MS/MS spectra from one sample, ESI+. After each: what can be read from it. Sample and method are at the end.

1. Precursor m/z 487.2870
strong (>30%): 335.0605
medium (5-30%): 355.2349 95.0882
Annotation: The ion is C23H44NaO9+. This ion alone may not settle the call. Elutes at 1200 s.

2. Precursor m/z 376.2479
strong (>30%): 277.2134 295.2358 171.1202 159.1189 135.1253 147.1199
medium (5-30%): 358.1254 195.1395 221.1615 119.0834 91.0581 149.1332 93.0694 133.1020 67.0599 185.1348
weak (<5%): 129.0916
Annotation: Ion formula probably C22H34NO4+. Much of the strong signal is not assigned to this ion. Elutes at 1209 s.

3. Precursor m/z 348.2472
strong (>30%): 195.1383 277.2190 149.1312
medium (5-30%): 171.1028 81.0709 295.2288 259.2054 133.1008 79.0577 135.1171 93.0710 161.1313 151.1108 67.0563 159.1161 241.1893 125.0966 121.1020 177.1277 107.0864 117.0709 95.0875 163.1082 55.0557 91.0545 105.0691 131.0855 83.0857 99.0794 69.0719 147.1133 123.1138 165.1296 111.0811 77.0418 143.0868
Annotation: Small ions: 143.0868 C11H11+, 135.1171 C10H15+, 133.1008 C10H13+, 131.0855 C10H11+, 121.1020 C9H13+, 117.0709 C9H9+, 111.0811 C7H11O+, 107.0864 C8H11+, 93.0710 C7H9+, 91.0545 C7H7+, 83.0857 C6H11+, 81.0709 C6H9+. Elutes at 1210 s.

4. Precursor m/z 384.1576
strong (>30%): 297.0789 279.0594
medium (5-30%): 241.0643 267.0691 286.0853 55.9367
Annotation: Unknown. Elutes at 1210 s.

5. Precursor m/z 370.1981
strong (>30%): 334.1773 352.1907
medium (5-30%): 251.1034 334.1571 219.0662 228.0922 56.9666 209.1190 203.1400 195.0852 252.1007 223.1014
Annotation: Neutral losses: H2O to 352.1907, 2 H2O to 334.1773. Candidate ion formulas, none certain: C20H29NNaO4+ (score 0.23, explains 67%). Elutes at 1211 s.

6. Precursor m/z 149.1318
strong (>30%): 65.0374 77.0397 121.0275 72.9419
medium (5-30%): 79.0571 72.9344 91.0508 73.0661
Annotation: Ion formula probably C11H17+. This spectrum alone may not be enough to confirm it. Elutes at 1214 s.

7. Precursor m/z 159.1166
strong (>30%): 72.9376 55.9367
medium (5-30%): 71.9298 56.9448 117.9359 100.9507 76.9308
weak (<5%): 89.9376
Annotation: The ion is C12H15+. This ion alone may not settle the call. Much of the strong signal is not assigned to this ion. Elutes at 1215 s.

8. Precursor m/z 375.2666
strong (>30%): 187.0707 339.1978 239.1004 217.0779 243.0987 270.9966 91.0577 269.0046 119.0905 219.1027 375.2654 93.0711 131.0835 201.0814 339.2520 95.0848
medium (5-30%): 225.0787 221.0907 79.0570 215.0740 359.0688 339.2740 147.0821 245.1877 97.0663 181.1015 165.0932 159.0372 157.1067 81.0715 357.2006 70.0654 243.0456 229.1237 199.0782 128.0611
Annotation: Small ions: 93.0711 C7H9+, 70.0654 C4H8N+. Elutes at 1217 s.

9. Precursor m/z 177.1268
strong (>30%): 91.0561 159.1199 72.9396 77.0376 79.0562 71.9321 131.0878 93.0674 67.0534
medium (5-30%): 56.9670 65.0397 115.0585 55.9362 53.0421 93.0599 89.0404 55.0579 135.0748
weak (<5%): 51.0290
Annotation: The ion is C12H17O+. Much of the strong signal is not assigned to this ion. Elutes at 1220 s.

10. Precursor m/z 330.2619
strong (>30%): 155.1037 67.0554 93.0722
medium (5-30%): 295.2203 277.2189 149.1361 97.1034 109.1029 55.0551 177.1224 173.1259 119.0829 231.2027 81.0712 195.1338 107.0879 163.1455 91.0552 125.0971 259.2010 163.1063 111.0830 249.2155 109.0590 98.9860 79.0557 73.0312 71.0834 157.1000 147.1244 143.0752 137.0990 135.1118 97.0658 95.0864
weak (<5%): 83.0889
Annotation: The ion is C18H36NO4+. Much of the strong signal is not assigned to this ion. Elutes at 1224 s.

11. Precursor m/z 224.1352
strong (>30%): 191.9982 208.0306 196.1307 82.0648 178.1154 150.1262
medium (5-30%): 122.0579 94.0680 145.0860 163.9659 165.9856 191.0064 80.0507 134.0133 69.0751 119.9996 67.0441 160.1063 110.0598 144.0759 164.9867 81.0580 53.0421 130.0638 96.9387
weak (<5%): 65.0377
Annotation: Small ions: 82.0648 C5H8N+. Elutes at 1225 s.

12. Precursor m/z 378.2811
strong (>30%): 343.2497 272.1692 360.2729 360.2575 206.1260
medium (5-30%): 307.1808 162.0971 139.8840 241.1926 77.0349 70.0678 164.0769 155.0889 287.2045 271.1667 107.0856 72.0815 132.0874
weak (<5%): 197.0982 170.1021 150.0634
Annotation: Neutral losses: H2O to 360.2729. Small ions: 107.0856 C8H11+, 72.0815 C4H10N+. Elutes at 1227 s.

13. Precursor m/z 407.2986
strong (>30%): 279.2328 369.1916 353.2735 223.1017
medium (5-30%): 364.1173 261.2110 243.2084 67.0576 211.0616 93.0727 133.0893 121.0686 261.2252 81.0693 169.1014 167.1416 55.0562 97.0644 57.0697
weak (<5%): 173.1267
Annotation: Ion formula probably C21H43O7+. This scan alone may not settle the call. Elutes at 1227 s.

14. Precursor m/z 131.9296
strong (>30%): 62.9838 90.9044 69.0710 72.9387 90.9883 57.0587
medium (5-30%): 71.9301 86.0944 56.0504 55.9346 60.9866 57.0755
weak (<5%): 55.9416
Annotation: Likely inorganic or metal-containing ion. (p = 0.80). Elutes at 1227 s.

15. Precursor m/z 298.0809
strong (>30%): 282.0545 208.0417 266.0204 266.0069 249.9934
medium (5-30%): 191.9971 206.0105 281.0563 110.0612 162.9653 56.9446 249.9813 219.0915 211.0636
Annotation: Neutral losses: NH3 to 281.0563. Small ions: 110.0612 C6H8NO+. Elutes at 1232 s.

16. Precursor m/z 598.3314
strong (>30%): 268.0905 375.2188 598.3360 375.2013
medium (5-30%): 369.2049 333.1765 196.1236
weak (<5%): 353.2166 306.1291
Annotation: Candidate ion formulas, none certain: C32H49NNaO8+ (score 0.12, explains 100%). Elutes at 1233 s.

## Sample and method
Source given for the study: vinegar
Acquired on: Agilent 5977B,  TripleTOF5600
Material: commercial vinegar
Project: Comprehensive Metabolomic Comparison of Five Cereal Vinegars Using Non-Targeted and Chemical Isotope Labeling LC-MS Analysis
Keywords: GC-MS, LC-MS
